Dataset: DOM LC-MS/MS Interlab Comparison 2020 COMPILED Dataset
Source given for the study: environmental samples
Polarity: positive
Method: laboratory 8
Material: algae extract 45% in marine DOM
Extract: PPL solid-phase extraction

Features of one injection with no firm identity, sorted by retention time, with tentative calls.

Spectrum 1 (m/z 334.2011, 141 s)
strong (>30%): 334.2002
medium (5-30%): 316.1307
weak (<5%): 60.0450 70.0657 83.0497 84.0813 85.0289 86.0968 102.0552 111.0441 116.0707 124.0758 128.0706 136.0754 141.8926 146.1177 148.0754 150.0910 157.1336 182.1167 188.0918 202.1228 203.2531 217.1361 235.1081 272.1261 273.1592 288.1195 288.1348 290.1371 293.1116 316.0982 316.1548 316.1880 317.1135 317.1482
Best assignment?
Tentative composition C19H28NO4+. A better scan would help confirm this.

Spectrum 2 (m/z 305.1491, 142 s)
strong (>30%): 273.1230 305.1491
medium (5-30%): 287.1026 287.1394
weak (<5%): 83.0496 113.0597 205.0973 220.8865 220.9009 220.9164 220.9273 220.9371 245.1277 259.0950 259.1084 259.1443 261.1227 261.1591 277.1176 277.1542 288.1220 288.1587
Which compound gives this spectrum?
Likely formula C16H20N2O4 ([M+H]+, ion C16H21N2O4+).
Peaks:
- m/z 305.1491 C16H21N2O4+ (precursor)
- m/z 287.1394 C16H19N2O3+
- m/z 277.1542 C15H21N2O3+
- m/z 273.1230 C15H17N2O3+
- m/z 259.1443 C15H19N2O2+
- m/z 259.1084 C14H15N2O3+
- m/z 205.0973 C11H13N2O2+
- m/z 113.0597 C6H9O2+
- m/z 83.0496 C5H7O+

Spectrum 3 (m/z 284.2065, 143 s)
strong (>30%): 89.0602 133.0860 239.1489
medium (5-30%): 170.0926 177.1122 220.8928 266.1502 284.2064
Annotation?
Likely formula C12H26O6 ([M+NH4]+, ion C12H30NO6+). Likely class: Organooxygen compounds. A better scan would help confirm this.
Peaks:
- m/z 284.2064 C12H30NO6+ (precursor)
- m/z 239.1489 C10H23O6+
- m/z 133.0860 C6H13O3+
- m/z 89.0602 C4H9O2+
Structure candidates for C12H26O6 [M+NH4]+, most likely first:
- 3,6,9,12,15-Pentaoxaheptadecan-1-ol, CCOCCOCCOCCOCCOCCO: 0.33
- none of these: 0.67

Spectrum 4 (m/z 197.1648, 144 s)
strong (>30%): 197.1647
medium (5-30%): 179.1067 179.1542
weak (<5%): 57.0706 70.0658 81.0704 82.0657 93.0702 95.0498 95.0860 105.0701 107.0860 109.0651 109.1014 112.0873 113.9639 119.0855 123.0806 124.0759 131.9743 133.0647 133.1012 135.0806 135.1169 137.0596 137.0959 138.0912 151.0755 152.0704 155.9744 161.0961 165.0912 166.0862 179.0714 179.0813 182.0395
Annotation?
Tentative composition C11H21N2O+.
Peaks:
- m/z 197.1647 C11H21N2O+ (precursor)
- m/z 179.1542 C11H19N2+
- m/z 138.0912 C8H12NO+
- m/z 137.0959 C9H13O+
- m/z 135.1169 C10H15+
- m/z 133.1012 C10H13+
- m/z 124.0759 C7H10NO+
- m/z 123.0806 C8H11O+
- m/z 119.0855 C9H11+
- m/z 109.1014 C8H13+
- m/z 109.0651 C7H9O+
- m/z 107.0860 C8H11+
- m/z 105.0701 C8H9+
- m/z 95.0860 C7H11+
- m/z 95.0498 C6H7O+
- m/z 93.0702 C7H9+
- m/z 82.0657 C5H8N+
- m/z 81.0704 C6H9+
- m/z 70.0658 C4H8N+
- m/z 57.0706 C4H9+

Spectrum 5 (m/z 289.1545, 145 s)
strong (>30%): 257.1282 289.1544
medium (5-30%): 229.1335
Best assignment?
[M+H]+ of C16H20N2O3; a weak lead is COC(=O)c1ccc(C)cc1C1=NC(C)(C(C)C)C(=O)N1 or something close to it.
Peaks:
- m/z 289.1544 C16H21N2O3+ (precursor)
- m/z 257.1282 C15H17N2O2+
- m/z 229.1335 C14H17N2O+
Structure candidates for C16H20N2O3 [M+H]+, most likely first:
- COC(=O)c1ccc(C)cc1C1=NC(C)(C(C)C)C(=O)N1: 0.31
- Imazamethabenz methyl (meta), COC(=O)c1cc(C)ccc1C1=NC(C)(C(C)C)C(=O)N1: 0.16
- Rollipyrrole, C=CC1=C(C)C(=O)NC1(C=C1NC(=O)C(CC)=C1C)OC: 0.06
- CCC1=C(C)C(=O)NC1=Cc1[nH]c(C)c(C(=O)OC)c1C: 0.04
- none of these: 0.43

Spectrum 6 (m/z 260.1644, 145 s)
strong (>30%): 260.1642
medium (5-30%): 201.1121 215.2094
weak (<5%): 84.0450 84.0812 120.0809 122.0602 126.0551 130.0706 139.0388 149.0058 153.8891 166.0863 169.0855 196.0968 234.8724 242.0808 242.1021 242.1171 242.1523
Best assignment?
Composition C16H22NO2+; not identified further. A better scan would help confirm this.

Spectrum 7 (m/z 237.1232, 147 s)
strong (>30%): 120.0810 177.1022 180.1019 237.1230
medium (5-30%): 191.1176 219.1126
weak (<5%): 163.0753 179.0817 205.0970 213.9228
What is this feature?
[M+H]+ of C12H16N2O3; a weak lead is methyl (2S)-2-[(2-aminoacetyl)amino]-3-phenylpropanoate, COC(=O)C(Cc1ccccc1)NC(=O)CN or something close to it.
Peaks:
- m/z 237.1230 C12H17N2O3+ (precursor)
- m/z 219.1126 C12H15N2O2+
- m/z 205.0970 C11H13N2O2+
- m/z 191.1176 C11H15N2O+
- m/z 180.1019 C10H14NO2+
- m/z 179.0817 C9H11N2O2+
- m/z 177.1022 C10H13N2O+
- m/z 163.0753 C10H11O2+
- m/z 120.0810 C8H10N+
Structure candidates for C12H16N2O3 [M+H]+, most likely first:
- methyl (2S)-2-[(2-aminoacetyl)amino]-3-phenylpropanoate, COC(=O)C(Cc1ccccc1)NC(=O)CN: 0.43
- none of these: 0.57

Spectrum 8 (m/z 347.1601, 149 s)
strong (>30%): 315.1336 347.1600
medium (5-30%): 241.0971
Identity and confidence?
[M+H]+ of C18H22N2O5; a weak lead is COc1cc(-c2nc3c(n2O)C(=O)CC(C)(C)C3)cc(OC)c1OC or something close to it.
Peaks:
- m/z 347.1600 C18H23N2O5+ (precursor)
- m/z 315.1336 C17H19N2O4+
- m/z 241.0971 C14H13N2O2+

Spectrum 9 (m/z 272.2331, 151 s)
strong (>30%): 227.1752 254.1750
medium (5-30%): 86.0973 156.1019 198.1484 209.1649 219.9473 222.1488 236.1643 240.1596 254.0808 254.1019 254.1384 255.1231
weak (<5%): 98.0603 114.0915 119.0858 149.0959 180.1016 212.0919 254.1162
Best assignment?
Mass differences fit C2H7N to 227.1752. By mass alone: 156.1019 C8H14NO2+. No formula scored well. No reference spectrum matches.

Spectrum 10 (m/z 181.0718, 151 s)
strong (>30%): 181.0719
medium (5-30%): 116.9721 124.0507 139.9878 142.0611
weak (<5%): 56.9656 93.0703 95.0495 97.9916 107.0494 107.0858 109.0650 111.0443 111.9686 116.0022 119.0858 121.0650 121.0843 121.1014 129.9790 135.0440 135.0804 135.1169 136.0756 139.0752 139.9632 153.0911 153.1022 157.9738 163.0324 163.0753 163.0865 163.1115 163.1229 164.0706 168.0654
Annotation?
Composition C7H9N4O2+; not identified further. A better scan would help confirm this.

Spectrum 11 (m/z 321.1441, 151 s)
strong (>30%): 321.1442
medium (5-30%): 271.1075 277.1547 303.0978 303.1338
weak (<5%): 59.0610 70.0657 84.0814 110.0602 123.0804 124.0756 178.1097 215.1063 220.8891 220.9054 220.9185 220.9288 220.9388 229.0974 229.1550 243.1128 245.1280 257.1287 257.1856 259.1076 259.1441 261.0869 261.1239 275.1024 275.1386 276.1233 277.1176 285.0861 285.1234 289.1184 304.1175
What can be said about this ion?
Likely formula C16H20N2O5 ([M+H]+, ion C16H21N2O5+).
Peaks:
- m/z 321.1442 C16H21N2O5+ (precursor)
- m/z 304.1175 C16H18NO5+
- m/z 303.1338 C16H19N2O4+
- m/z 289.1184 C15H17N2O4+
- m/z 285.1234 C16H17N2O3+
- m/z 277.1547 C15H21N2O3+
- m/z 276.1233 C15H18NO4+
- m/z 275.1386 C15H19N2O3+
- m/z 275.1024 C14H15N2O4+
- m/z 271.1075 C15H15N2O3+
- m/z 261.1239 C14H17N2O3+
- m/z 261.0869 C13H13N2O4+
- m/z 259.1441 C15H19N2O2+
- m/z 259.1076 C14H15N2O3+
- m/z 257.1287 C15H17N2O2+
- m/z 245.1280 C14H17N2O2+
- m/z 243.1128 C14H15N2O2+
- m/z 229.0974 C13H13N2O2+
- m/z 215.1063 C14H15O2+
- m/z 178.1097 C10H14N2O+•
- m/z 124.0756 C7H10NO+
- m/z 123.0804 C8H11O+
- m/z 110.0602 C6H8NO+
- m/z 84.0814 C5H10N+
- m/z 70.0657 C4H8N+
- m/z 59.0610 C2H7N2+

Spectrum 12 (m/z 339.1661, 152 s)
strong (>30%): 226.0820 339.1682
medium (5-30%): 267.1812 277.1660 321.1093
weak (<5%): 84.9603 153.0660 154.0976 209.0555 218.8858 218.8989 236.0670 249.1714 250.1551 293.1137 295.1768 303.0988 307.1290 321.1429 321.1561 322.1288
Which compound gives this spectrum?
Tentative composition C15H23N4O5+. A better scan would help confirm this.
Peaks:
- m/z 339.1682 C15H23N4O5+ (precursor)
- m/z 321.1561 C15H21N4O4+
- m/z 295.1768 C14H23N4O3+
- m/z 293.1137 C14H17N2O5+
- m/z 277.1660 C14H21N4O2+
- m/z 267.1812 C13H23N4O2+
- m/z 250.1551 C13H20N3O2+
- m/z 249.1714 C13H21N4O+
- m/z 236.0670 C10H10N3O4+
- m/z 226.0820 C9H12N3O4+
- m/z 209.0555 C9H9N2O4+
- m/z 154.0976 C7H12N3O+
- m/z 153.0660 C7H9N2O2+

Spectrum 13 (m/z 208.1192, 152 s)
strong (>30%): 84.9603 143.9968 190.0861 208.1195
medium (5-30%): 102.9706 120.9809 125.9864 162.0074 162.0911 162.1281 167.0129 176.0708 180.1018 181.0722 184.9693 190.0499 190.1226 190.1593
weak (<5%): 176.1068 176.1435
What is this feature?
By mass alone: 162.1281 C11H16N+, 162.0911 C10H12NO+. No formula scored well. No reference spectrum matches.

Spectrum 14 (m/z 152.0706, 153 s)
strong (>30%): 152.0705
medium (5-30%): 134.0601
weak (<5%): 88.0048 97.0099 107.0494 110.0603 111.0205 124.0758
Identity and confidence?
Likely formula C8H9NO2 ([M+H]+, ion C8H10NO2+).
Peaks:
- m/z 152.0705 C8H10NO2+ (precursor)
- m/z 134.0601 C8H8NO+
- m/z 124.0758 C7H10NO+
- m/z 110.0603 C6H8NO+
- m/z 107.0494 C7H7O+

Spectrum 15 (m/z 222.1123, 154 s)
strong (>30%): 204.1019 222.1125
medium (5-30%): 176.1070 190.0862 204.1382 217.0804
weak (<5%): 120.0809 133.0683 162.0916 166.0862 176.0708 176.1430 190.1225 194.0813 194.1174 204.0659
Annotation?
Likely formula C12H15NO3 ([M+H]+, ion C12H16NO3+).
Peaks:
- m/z 222.1125 C12H16NO3+ (precursor)
- m/z 204.1019 C12H14NO2+
- m/z 194.1174 C11H16NO2+
- m/z 194.0813 C10H12NO3+
- m/z 190.0862 C11H12NO2+
- m/z 176.1070 C11H14NO+
- m/z 176.0708 C10H10NO2+
- m/z 166.0862 C9H12NO2+
- m/z 162.0916 C10H12NO+
- m/z 120.0809 C8H10N+

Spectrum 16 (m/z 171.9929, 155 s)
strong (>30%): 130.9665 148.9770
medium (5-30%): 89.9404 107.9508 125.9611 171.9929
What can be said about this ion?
Reads as inorganic or metal-containing ion.
